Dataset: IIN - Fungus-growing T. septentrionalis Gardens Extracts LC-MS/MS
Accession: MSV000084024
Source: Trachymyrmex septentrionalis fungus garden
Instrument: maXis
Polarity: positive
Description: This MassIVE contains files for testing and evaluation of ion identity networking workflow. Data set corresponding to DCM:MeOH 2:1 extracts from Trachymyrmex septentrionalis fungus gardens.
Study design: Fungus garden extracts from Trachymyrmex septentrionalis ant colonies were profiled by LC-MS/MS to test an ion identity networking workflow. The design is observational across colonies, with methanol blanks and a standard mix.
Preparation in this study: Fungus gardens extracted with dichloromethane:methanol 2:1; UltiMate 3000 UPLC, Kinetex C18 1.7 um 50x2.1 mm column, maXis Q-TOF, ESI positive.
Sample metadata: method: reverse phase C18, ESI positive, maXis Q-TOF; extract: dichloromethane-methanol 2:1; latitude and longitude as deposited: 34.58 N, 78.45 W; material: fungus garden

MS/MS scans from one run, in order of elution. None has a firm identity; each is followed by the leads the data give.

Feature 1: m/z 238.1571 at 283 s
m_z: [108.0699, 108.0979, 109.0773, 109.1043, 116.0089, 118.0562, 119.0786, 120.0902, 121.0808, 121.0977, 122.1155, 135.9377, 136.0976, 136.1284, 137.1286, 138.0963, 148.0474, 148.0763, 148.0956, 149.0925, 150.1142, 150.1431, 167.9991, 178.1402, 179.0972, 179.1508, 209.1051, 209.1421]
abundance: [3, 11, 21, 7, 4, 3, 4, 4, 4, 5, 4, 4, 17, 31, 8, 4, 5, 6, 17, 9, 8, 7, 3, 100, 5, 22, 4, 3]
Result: By mass alone: 109.0773 C6H9N2+. Formula: undetermined. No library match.

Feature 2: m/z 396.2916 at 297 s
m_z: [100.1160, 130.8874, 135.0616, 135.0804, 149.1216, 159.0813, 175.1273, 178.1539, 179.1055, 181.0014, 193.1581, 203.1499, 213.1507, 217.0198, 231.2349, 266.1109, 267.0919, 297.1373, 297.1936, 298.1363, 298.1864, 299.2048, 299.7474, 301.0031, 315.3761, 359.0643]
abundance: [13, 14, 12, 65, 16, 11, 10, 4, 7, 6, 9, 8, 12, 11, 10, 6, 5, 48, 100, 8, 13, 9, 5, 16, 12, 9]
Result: Ion formula probably C26H38NO2+. A better scan would help confirm this. Much of the strong signal is not assigned to this ion.

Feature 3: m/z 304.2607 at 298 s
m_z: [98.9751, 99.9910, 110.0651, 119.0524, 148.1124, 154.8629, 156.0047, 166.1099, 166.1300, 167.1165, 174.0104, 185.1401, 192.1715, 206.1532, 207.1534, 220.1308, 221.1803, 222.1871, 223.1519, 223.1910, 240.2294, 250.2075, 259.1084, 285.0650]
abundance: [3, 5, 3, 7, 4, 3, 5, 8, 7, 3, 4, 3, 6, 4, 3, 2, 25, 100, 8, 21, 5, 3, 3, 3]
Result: Ion formula probably C20H34NO+. A better scan would help confirm this.

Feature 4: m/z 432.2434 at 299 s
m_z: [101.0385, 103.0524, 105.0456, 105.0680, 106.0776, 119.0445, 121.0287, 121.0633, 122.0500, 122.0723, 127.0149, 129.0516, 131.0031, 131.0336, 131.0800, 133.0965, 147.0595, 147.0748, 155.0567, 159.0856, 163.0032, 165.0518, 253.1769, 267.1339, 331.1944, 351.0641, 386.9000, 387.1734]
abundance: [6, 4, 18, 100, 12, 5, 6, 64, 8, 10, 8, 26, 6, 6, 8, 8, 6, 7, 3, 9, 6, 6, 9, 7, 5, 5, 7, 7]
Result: By mass alone: 133.0965 C5H13N2O2+, 101.0385 C8H5+. Formula: undetermined. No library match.

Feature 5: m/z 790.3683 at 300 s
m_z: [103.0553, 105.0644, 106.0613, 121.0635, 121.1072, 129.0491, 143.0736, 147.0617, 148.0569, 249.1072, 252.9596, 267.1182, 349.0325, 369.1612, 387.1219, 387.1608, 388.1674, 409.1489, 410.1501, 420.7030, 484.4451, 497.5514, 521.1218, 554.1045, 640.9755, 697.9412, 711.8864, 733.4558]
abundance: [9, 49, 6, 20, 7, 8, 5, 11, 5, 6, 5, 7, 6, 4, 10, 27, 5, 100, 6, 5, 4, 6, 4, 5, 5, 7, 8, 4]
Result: By mass alone: 105.0644 C3H9N2O2+, 103.0553 C8H7+. Formula: undetermined. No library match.

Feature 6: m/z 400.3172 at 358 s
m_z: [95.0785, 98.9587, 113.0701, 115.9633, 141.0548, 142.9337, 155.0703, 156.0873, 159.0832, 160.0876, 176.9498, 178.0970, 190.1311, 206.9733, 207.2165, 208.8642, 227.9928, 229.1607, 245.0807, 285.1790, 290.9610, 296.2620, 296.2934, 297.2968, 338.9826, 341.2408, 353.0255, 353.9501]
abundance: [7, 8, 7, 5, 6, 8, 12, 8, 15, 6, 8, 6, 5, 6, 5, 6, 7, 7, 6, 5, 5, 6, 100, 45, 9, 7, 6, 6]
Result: Ion C21H42N3O4+, likely [M+H]+ of C21H41N3O4; structure open. Likely class: Carboxylic acids and derivatives. A better scan would help confirm this.
Assigned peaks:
113.0701 = C5H9N2O+
141.0548 = C7H9O3+
155.0703 = C8H11O3+
178.0970 = C9H12N3O+
285.1790 = C14H25N2O4+
296.2934 = C19H38NO+
341.2408 = C18H33N2O4+ (loss of C3H9N)
Chance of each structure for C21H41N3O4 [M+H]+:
Citrulline-C15:0, CCCCCCCCCCCCCCC(=O)NC(CCCNC(N)=O)C(=O)O (in silico) (0.08)
something else (0.92)

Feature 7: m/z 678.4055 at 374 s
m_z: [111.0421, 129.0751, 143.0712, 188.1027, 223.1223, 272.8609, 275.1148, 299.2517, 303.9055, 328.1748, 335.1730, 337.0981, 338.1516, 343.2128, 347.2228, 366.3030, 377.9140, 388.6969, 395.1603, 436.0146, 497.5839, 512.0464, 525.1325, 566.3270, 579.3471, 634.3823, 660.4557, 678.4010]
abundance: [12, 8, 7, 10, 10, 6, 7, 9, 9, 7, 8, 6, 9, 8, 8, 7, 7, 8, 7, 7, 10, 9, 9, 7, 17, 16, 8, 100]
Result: Ion formula probably C32H57N5NaO9+.
Assigned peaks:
111.0421 = C4H8NaO2+
143.0712 = C7H11O3+
188.1027 = C7H14N3O3+
678.4010 = C32H57N5NaO9+ precursor
Chance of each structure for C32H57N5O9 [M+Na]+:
Globomycin, CCCCCCC1OC(=O)CN=C(O)C(C(C)O)N=C(O)C(CO)N=C(O)C(C(C)CC)N=C(O)C(CC(C)C)N(C)C(=O)C1C (0.38)
something else (0.62)

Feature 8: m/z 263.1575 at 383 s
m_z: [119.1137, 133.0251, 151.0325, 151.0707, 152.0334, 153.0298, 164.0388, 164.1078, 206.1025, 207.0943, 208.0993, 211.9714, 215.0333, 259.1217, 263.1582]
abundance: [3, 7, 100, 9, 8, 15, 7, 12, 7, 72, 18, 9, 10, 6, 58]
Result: Ion formula probably C15H23N2S+. This spectrum alone may not be enough to confirm it.
Assigned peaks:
151.0325 = C7H7N2S+
207.0943 = C11H15N2S+ (loss of C4H8)
263.1582 = C15H23N2S+ precursor
Chance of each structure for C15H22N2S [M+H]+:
N,N-dibutyl-1,3-benzothiazol-2-amine, CCCCN(CCCC)c1nc2ccccc2s1 (0.28)
something else (0.72)

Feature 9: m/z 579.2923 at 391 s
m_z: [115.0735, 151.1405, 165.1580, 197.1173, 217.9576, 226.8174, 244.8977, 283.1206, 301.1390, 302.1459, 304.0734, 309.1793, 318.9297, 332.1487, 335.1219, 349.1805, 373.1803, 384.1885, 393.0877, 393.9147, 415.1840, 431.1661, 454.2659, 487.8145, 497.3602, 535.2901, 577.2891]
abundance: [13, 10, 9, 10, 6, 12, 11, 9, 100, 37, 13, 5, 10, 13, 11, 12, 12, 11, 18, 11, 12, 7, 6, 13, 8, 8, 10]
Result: Ion formula probably C32H44NaO8+.
Assigned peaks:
197.1173 = C11H17O3+
301.1390 = C16H22NaO4+

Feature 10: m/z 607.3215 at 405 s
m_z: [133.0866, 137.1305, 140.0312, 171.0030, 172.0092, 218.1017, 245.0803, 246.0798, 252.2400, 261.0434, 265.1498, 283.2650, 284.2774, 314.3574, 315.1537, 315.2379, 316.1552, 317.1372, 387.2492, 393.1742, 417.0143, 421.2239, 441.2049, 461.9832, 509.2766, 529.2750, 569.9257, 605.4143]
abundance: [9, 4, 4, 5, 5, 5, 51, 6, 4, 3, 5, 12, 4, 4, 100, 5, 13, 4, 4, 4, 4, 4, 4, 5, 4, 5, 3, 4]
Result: The ion is C34H48NaO8+. A better scan would help confirm this.

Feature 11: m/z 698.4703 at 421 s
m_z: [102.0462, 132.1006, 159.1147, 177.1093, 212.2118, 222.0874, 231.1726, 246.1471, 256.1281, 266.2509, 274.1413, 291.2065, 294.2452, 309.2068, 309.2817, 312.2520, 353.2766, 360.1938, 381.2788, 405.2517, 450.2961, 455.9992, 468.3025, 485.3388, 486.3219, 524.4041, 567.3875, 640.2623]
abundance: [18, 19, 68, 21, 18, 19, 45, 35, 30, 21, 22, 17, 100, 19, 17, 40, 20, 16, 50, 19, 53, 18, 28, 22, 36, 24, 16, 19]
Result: Tentatively the lipid PE 31:1 (C36H70NO8P, [M+Na]+). Another ion of the same compound would help confirm this.
Assigned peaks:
132.1006 = C6H14NO2+
309.2068 = C18H29O4+
405.2517 = C22H39NaO3P+
486.3219 = C22H49NO8P+

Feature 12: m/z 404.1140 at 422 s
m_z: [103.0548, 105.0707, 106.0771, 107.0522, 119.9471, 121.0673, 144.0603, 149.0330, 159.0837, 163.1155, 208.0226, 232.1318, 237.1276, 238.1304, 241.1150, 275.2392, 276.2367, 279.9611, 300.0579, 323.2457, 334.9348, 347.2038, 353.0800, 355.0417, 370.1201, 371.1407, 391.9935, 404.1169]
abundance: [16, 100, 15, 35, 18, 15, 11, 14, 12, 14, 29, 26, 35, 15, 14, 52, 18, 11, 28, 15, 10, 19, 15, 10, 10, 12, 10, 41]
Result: By mass alone: 105.0707 C8H9+, 103.0548 C8H7+. Formula: undetermined. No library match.

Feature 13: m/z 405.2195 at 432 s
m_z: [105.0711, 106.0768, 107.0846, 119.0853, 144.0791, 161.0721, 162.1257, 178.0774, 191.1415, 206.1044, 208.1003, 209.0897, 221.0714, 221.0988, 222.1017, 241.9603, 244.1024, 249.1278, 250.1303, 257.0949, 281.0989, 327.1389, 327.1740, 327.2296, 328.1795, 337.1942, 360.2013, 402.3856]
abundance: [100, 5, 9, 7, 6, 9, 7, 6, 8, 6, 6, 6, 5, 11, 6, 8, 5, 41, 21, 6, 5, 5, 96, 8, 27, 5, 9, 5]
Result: Mass differences fit C6H6 to 327.1740. By mass alone: 119.0853 C9H11+, 105.0711 C8H9+. Formula candidates: C22H33N2O3S+, score 0.18. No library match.

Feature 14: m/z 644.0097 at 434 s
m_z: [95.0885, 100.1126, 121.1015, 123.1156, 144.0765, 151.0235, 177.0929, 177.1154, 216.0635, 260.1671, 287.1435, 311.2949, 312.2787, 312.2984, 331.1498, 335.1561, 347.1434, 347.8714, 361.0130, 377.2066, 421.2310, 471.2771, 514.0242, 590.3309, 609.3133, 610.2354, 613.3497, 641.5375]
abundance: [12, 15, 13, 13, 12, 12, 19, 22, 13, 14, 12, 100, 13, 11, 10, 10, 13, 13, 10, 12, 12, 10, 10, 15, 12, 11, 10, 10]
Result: By mass alone: 121.1015 C9H13+, 100.1126 C6H14N+. Formula: undetermined. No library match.

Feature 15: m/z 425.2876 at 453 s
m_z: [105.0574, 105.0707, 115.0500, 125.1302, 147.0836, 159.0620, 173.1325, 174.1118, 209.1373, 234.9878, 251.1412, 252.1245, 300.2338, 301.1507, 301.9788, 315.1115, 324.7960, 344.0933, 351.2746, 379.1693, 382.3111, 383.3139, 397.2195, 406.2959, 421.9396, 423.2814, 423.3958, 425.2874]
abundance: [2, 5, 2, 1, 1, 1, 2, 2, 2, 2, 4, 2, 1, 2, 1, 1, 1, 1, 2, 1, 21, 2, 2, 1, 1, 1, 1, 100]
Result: By mass alone: 173.1325 C13H17+, 105.0707 C8H9+. Formula: undetermined. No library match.
